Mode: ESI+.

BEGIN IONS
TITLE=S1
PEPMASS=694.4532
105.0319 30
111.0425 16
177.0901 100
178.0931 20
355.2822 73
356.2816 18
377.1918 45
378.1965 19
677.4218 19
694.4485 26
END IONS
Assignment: Likely formula C38H60O10 ([M+NH4]+, ion C38H64NO10+). Estimated probability 0.72. RT = 8.5 min.
Annotated peaks: m/z 105.0319 C7H5O+; m/z 111.0425 C6H7O2+; m/z 177.0901 C11H13O2+; m/z 355.2822 C21H39O4+; m/z 356.2816 C20H38NO4+; m/z 677.4218 C38H61O10+ (NH3 lost); m/z 694.4485 C38H64NO10+ (precursor)

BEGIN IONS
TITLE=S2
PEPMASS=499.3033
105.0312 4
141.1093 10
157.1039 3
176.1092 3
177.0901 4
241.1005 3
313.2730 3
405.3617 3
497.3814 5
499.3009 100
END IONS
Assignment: Composition C28H44NaO6+; not identified further. Another ion of the same compound would help confirm this. RT = 8.2 min

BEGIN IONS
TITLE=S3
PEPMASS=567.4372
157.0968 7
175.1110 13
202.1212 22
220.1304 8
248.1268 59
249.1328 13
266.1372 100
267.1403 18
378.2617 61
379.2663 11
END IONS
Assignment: Tentative composition C32H59N2O6+. This scan alone may not settle the call. Estimated probability 0.71. RT = 8.5 min.
Annotated peaks: m/z 157.0968 C7H13N2O2+; m/z 175.1110 C12H15O+; m/z 202.1212 C13H16NO+; m/z 220.1304 C13H18NO2+; m/z 248.1268 C14H18NO3+; m/z 266.1372 C14H20NO4+; m/z 378.2617 C22H36NO4+

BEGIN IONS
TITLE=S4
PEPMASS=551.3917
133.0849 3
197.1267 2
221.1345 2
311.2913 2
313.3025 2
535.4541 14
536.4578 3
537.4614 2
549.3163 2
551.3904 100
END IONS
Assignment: Composition C30H56NaO7+; not identified further. Another ion of the same compound would help confirm this. RT = 8.6 min

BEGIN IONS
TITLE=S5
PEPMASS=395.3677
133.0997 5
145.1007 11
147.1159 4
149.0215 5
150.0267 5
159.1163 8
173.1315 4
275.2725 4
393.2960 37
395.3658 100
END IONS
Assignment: Tentative composition C29H47+. RT = 8.5 min

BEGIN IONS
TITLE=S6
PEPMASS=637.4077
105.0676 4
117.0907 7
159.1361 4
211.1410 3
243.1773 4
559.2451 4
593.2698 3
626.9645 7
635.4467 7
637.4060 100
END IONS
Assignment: Tentative composition C34H62KO8+. Another ion of the same compound would help confirm this. RT = 9.0 min

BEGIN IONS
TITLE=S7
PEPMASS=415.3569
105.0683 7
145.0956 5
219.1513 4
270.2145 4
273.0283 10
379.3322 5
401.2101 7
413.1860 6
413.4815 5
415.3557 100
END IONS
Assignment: Tentative composition C28H47O2+. This scan alone may not settle the call. RT = 8.4 min

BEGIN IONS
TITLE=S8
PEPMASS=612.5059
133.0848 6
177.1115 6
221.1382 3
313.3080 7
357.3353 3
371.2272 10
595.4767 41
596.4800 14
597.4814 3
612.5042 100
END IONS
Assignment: Tentatively CCCCCCCCCCCCCCCCOCCOCCOCCOCCOCCOCCOCCOCCO or a related isomer (C32H66O9, [M+NH4]+). Likely class: Organooxygen compounds. Estimated probability 0.57. RT = 7.9 min.
Annotated peaks: m/z 313.3080 C20H41O2+; m/z 371.2272 C16H35O9+; m/z 595.4767 C32H67O9+ (NH3 lost); m/z 612.5042 C32H70NO9+ (precursor)
Possible structures for C32H66O9 [M+NH4]+ (probability): CCCCCCCCCCCCCCCCOCCOCCOCCOCCOCCOCCOCCOCCO: 57%; other: 43%

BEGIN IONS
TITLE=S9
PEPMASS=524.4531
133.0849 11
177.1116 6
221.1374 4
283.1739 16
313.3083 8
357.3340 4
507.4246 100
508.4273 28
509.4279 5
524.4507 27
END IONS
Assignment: Tentatively CCCCCCCCCCCCCCCCOCCOCCOCCOCCOCCOCCO or a related isomer (C28H58O7, [M+NH4]+). Likely class: Organooxygen compounds. Estimated probability 0.53. RT = 8.0 min.
Annotated peaks: m/z 283.1739 C12H27O7+; m/z 507.4246 C28H59O7+ (NH3 lost); m/z 524.4507 C28H62NO7+ (precursor)
Possible structures for C28H58O7 [M+NH4]+ (probability): CCCCCCCCCCCCCCCCOCCOCCOCCOCCOCCOCCO: 53%; other: 47%

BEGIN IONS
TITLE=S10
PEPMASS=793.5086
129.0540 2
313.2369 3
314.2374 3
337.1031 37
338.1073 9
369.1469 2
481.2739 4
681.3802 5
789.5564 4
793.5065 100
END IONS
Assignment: Likely formula C42H74O12 ([M+Na]+, ion C42H74NaO12+). Estimated probability 0.81. RT = 8.9 min.
Annotated peaks: m/z 129.0540 C6H9O3+; m/z 681.3802 C34H58NaO12+; m/z 793.5065 C42H74NaO12+ (precursor)

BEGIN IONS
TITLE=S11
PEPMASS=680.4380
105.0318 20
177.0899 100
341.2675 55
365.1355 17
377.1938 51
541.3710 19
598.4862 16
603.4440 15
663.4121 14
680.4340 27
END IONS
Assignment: Likely formula C37H58O10 ([M+NH4]+, ion C37H62NO10+). Estimated probability 0.82. RT = 8.3 min.
Annotated peaks: m/z 105.0318 C7H5O+; m/z 177.0899 C11H13O2+; m/z 341.2675 C20H37O4+; m/z 365.1355 C22H21O5+; m/z 377.1938 C21H29O6+; m/z 541.3710 C30H53O8+; m/z 663.4121 C37H59O10+ (NH3 lost); m/z 680.4340 C37H62NO10+ (precursor)

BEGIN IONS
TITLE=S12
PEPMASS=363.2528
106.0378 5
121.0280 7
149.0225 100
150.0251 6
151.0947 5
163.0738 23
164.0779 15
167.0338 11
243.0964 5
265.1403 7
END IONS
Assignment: Tentatively Diheptyl phthalate, CCCCCCCOC(=O)c1ccccc1C(=O)OCCCCCCC or a related isomer (C22H34O4, [M+H]+). Likely class: Benzene and substituted derivatives. Estimated probability 0.53. RT = 7.9 min.
Annotated peaks: m/z 121.0280 C7H5O2+; m/z 149.0225 C8H5O3+; m/z 151.0947 C6H15O4+; m/z 163.0738 C10H11O2+; m/z 167.0338 C8H7O4+; m/z 265.1403 C15H21O4+ (C7H14 lost)
Possible structures for C22H34O4 [M+H]+ (probability): diheptyl benzene-1,4-dicarboxylate, CCCCCCCOC(=O)c1ccc(C(=O)OCCCCCCC)cc1: 9%; bis(5-methylhexyl) benzene-1,4-dicarboxylate, CC(C)CCCCOC(=O)c1ccc(C(=O)OCCCCC(C)C)cc1: 5%; Diheptyl phthalate, CCCCCCCOC(=O)c1ccccc1C(=O)OCCCCCCC: 5%; bis(2,4-dimethylpentan-3-yl) benzene-1,4-dicarboxylate, CC(C)C(OC(=O)c1ccc(C(=O)OC(C(C)C)C(C)C)cc1)C(C)C: 5%; bis(2-methylhexyl) benzene-1,4-dicarboxylate, CCCCC(C)COC(=O)c1ccc(C(=O)OCC(C)CCCC)cc1: 3%; other: 73%

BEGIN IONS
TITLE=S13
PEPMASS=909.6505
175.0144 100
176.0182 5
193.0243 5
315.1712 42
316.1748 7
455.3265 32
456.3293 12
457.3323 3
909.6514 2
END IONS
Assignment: Tentative composition C52H95O8P2+. Estimated probability 0.65. RT = 8.8 min.
Annotated peaks: m/z 175.0144 C6H8O4P+; m/z 193.0243 C6H10O5P+; m/z 909.6514 C52H95O8P2+ (precursor)
Possible structures for C26H47O4P [2M+H]+ (probability): bis(8-methylnonyl) phenyl phosphate, CC(C)CCCCCCCOP(=O)(OCCCCCCCC(C)C)Oc1ccccc1: 17%; didecyl phenyl phosphate, CCCCCCCCCCOP(=O)(OCCCCCCCCCC)Oc1ccccc1: 12%; (4-hydroxyphenyl) bis(8-methylnonyl) phosphite, CC(C)CCCCCCCOP(OCCCCCCCC(C)C)Oc1ccc(O)cc1: 7%; other: 64%

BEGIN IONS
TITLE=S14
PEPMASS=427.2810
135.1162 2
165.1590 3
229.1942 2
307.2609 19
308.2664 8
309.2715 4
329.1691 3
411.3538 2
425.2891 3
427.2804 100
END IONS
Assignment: Tentative composition C25H40NaO4+. Another ion of the same compound would help confirm this. Estimated probability 0.70. RT = 8.8 min.
Annotated peaks: m/z 135.1162 C10H15+; m/z 229.1942 C17H25+; m/z 329.1691 C18H26NaO4+ (C7H14 lost); m/z 427.2804 C25H40NaO4+ (precursor)

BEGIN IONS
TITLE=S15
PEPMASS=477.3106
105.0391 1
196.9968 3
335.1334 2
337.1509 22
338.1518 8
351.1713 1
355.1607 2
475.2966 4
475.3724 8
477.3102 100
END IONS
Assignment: Likely formula C26H47O4P ([M+Na]+, ion C26H47NaO4P+). Estimated probability 0.89. RT = 8.8 min.
Annotated peaks: m/z 335.1334 C16H25NaO4P+; m/z 337.1509 C16H27NaO4P+; m/z 351.1713 C17H29NaO4P+; m/z 477.3102 C26H47NaO4P+ (precursor)
Possible structures for C26H47O4P [M+Na]+ (probability): bis(8-methylnonyl) phenyl phosphate, CC(C)CCCCCCCOP(=O)(OCCCCCCCC(C)C)Oc1ccccc1: 41%; didecyl phenyl phosphate, CCCCCCCCCCOP(=O)(OCCCCCCCCCC)Oc1ccccc1: 22%; (4-hydroxyphenyl) bis(8-methylnonyl) phosphite, CC(C)CCCCCCCOP(OCCCCCCCC(C)C)Oc1ccc(O)cc1: 5%; other: 32%

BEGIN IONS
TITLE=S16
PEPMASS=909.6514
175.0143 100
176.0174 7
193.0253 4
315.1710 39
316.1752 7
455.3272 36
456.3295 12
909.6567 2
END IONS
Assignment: Tentative composition C52H95O8P2+. Estimated probability 0.65. RT = 8.8 min.
Annotated peaks: m/z 175.0143 C6H8O4P+
Possible structures for C26H47O4P [2M+H]+ (probability): bis(8-methylnonyl) phenyl phosphate, CC(C)CCCCCCCOP(=O)(OCCCCCCCC(C)C)Oc1ccccc1: 17%; didecyl phenyl phosphate, CCCCCCCCCCOP(=O)(OCCCCCCCCCC)Oc1ccccc1: 12%; (4-hydroxyphenyl) bis(8-methylnonyl) phosphite, CC(C)CCCCCCCOP(OCCCCCCCC(C)C)Oc1ccc(O)cc1: 7%; other: 64%

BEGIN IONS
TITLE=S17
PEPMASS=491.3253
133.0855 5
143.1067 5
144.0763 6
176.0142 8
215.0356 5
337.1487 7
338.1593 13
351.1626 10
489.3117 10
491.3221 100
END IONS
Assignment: Tentative composition C27H49NaO4P+. Another ion of the same compound would help confirm this. RT = 9.0 min

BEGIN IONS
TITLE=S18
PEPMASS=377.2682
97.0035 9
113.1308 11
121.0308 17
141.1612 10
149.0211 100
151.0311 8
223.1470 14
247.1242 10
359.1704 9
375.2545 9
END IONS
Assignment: Tentative composition C23H37O4+. Likely class: Benzene and substituted derivatives. Estimated probability 0.83. RT = 8.1 min.
Annotated peaks: m/z 113.1308 C8H17+; m/z 141.1612 C10H21+; m/z 149.0211 C8H5O3+
Possible structures for C23H36O4 [M+H]+ (probability): 2-O-decyl 1-O-pentyl benzene-1,2-dicarboxylate, CCCCCCCCCCOC(=O)c1ccccc1C(=O)OCCCCC: 18%; 1-O-hexyl 2-O-(7-methyloctyl) benzene-1,2-dicarboxylate, CCCCCCOC(=O)c1ccccc1C(=O)OCCCCCCC(C)C: 5%; 1-O-heptyl 2-O-octan-4-yl benzene-1,2-dicarboxylate, CCCCCCCOC(=O)c1ccccc1C(=O)OC(CCC)CCCC: 4%; CCCCCCCOC(=O)c1ccccc1C(=O)OC(CC)C(C)CCC: 4%; other: 69%

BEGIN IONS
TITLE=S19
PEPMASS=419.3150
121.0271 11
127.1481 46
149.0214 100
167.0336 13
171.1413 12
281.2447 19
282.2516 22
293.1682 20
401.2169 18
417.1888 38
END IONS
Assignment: Tentative composition C26H43O4+. Likely class: Benzene and substituted derivatives. Estimated probability 0.61. RT = 8.7 min.
Annotated peaks: m/z 121.0271 C7H5O2+; m/z 127.1481 C9H19+; m/z 149.0214 C8H5O3+; m/z 167.0336 C8H7O4+; m/z 281.2447 C18H33O2+

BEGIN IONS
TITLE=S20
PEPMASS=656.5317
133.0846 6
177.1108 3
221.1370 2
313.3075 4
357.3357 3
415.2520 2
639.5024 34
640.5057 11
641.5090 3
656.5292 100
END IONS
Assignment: Tentatively CCCCCCCCCCCCCCCCOCCOCCOCCOCCOCCOCCOCCOCCOCCO or a related isomer (C34H70O10, [M+NH4]+). Likely class: Organooxygen compounds. Estimated probability 0.51. RT = 7.9 min.
Annotated peaks: m/z 313.3075 C20H41O2+; m/z 357.3357 C22H45O3+; m/z 415.2520 C18H39O10+; m/z 639.5024 C34H71O10+ (NH3 lost); m/z 656.5292 C34H74NO10+ (precursor)
Possible structures for C34H70O10 [M+NH4]+ (probability): CCCCCCCCCCCCCCCCOCCOCCOCCOCCOCCOCCOCCOCCOCCO: 51%; other: 49%

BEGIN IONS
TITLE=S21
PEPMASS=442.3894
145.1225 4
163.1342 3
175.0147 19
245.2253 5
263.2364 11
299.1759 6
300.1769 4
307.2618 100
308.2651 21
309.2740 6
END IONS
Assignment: Likely formula C26H48O4 ([M+NH4]+, ion C26H52NO4+). Much of the strong signal is not assigned to this ion. RT = 8.8 min

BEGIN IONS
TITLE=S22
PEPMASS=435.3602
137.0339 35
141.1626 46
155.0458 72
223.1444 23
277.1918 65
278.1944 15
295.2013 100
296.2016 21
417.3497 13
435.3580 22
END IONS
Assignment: Likely formula C24H51O4P ([M+H]+, ion C24H52O4P+). Estimated probability 0.72. RT = 8.4 min.
Annotated peaks: m/z 137.0339 C4H10O3P+; m/z 141.1626 C10H21+; m/z 155.0458 C4H12O4P+; m/z 277.1918 C14H30O3P+; m/z 295.2013 C14H32O4P+; m/z 417.3497 C24H50O3P+ (H2O lost); m/z 435.3580 C24H52O4P+ (precursor)

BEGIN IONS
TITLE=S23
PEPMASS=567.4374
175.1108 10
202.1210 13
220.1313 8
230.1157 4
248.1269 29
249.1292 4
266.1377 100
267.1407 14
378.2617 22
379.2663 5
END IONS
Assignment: Tentative composition C32H59N2O6+. This scan alone may not settle the call. Estimated probability 0.72. RT = 8.5 min.
Annotated peaks: m/z 175.1108 C12H15O+; m/z 202.1210 C13H16NO+; m/z 220.1313 C13H18NO2+; m/z 230.1157 C14H16NO2+; m/z 248.1269 C14H18NO3+; m/z 266.1377 C14H20NO4+; m/z 378.2617 C22H36NO4+

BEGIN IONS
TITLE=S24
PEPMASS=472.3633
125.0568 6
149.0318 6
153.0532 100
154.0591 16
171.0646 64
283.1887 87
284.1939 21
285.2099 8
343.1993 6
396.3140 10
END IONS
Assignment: Likely formula C26H46O6 ([M+NH4]+, ion C26H50NO6+). This scan alone may not settle the call. Estimated probability 0.79. RT = 8.3 min.
Annotated peaks: m/z 153.0532 C8H9O3+; m/z 171.0646 C8H11O4+; m/z 283.1887 C16H27O4+

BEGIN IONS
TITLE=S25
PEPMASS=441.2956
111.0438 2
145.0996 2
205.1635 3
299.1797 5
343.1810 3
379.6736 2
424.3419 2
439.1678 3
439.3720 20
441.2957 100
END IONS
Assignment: Composition C26H42NaO4+; not identified further. Another ion of the same compound would help confirm this. RT = 9.0 min

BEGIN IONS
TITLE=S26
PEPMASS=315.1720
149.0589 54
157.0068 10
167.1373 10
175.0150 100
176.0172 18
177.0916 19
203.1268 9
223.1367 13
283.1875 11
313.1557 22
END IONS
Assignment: Likely formula C16H27O4P ([M+H]+, ion C16H28O4P+). RT = 8.8 min

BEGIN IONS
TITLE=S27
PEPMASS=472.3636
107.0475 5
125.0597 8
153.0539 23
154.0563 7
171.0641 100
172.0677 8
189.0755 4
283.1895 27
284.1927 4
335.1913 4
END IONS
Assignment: Tentative composition C26H50NO6+. Estimated probability 0.69. RT = 8.4 min.
Annotated peaks: m/z 107.0475 C7H7O+; m/z 125.0597 C7H9O2+; m/z 153.0539 C8H9O3+; m/z 171.0641 C8H11O4+; m/z 189.0755 C8H13O5+; m/z 283.1895 C16H27O4+

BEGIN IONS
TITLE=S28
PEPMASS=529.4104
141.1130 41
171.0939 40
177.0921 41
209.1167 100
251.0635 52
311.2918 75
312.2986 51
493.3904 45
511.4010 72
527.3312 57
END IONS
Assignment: Composition C30H57O7+; not identified further. This scan alone may not settle the call. RT = 8.6 min

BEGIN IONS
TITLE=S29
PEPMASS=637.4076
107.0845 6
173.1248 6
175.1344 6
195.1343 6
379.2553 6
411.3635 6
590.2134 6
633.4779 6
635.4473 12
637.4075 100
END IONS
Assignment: Tentative composition C34H62KO8+. Another ion of the same compound would help confirm this. RT = 9.0 min

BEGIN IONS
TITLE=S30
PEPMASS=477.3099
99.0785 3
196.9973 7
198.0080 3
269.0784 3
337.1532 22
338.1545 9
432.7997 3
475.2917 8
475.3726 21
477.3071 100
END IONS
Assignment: Composition C26H47NaO4P+; not identified further. This scan alone may not settle the call. RT = 8.8 min

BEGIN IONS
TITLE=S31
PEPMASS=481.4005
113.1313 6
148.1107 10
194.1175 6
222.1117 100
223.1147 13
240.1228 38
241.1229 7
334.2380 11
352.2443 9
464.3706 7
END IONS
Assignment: Likely formula C28H49NO4 ([M+NH4]+, ion C28H53N2O4+). This scan alone may not settle the call. Estimated probability 0.75. RT = 8.6 min.
Annotated peaks: m/z 113.1313 C8H17+; m/z 148.1107 C10H14N+; m/z 194.1175 C11H16NO2+; m/z 222.1117 C12H16NO3+; m/z 240.1228 C12H18NO4+; m/z 241.1229 C16H17O2+; m/z 352.2443 C20H34NO4+; m/z 464.3706 C28H50NO4+ (NH3 lost)

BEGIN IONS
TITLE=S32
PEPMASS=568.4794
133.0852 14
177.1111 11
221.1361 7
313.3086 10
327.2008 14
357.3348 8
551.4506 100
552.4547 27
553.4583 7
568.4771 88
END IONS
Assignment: Tentatively CCCCCCCCCCCCCCCCOCCOCCOCCOCCOCCOCCOCCO or a related isomer (C30H62O8, [M+NH4]+). Likely class: Organooxygen compounds. Estimated probability 0.52. RT = 8.0 min.
Annotated peaks: m/z 327.2008 C14H31O8+; m/z 551.4506 C30H63O8+ (NH3 lost); m/z 568.4771 C30H66NO8+ (precursor)
Possible structures for C30H62O8 [M+NH4]+ (probability): CCCCCCCCCCCCCCCCOCCOCCOCCOCCOCCOCCOCCO: 52%; CCCCCCCCC(CCCCCC)COCCOCCOCCOCCOCCOCCOCCO: 4%; other: 44%

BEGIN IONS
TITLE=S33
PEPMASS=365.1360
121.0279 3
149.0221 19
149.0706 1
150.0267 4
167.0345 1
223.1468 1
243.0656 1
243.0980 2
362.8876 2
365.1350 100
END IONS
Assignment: Tentative composition C20H22NaO5+. Estimated probability 0.68. RT = 8.1 min.
Annotated peaks: m/z 121.0279 C7H5O2+; m/z 149.0221 C8H5O3+; m/z 167.0345 C8H7O4+; m/z 243.0656 C14H11O4+; m/z 365.1350 C20H22NaO5+ (precursor)
Possible structures for C20H22O5 [M+Na]+ (probability): Di(propylene glycol) dibenzoate, CC(COCC(C)OC(=O)c1ccccc1)OC(=O)c1ccccc1: 14%; 3-(3-benzoyloxypropoxy)propyl benzoate, O=C(OCCCOCCCOC(=O)c1ccccc1)c1ccccc1: 8%; [2-(benzoyloxymethyl)-2-(hydroxymethyl)butyl] benzoate, CCC(CO)(COC(=O)c1ccccc1)COC(=O)c1ccccc1: 7%; 2-(2-benzoyloxypropoxy)propyl benzoate, CC(COC(=O)c1ccccc1)OCC(C)OC(=O)c1ccccc1: 5%; other: 66%

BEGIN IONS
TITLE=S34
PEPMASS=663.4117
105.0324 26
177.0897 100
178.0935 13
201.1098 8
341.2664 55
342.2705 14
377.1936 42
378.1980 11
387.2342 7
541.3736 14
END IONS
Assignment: Tentative composition C37H59O10+. Another ion of the same compound would help confirm this. Estimated probability 0.79. RT = 8.3 min.
Annotated peaks: m/z 105.0324 C7H5O+; m/z 177.0897 C11H13O2+; m/z 201.1098 C10H17O4+; m/z 341.2664 C20H37O4+; m/z 377.1936 C21H29O6+; m/z 387.2342 C20H35O7+; m/z 541.3736 C30H53O8+

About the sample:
Organism: Homo sapiens
Mass spectrometer: maXis
Study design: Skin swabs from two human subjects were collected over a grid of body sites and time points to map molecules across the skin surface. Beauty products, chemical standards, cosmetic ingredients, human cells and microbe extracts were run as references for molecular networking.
This injection: material: skin swab
Dataset: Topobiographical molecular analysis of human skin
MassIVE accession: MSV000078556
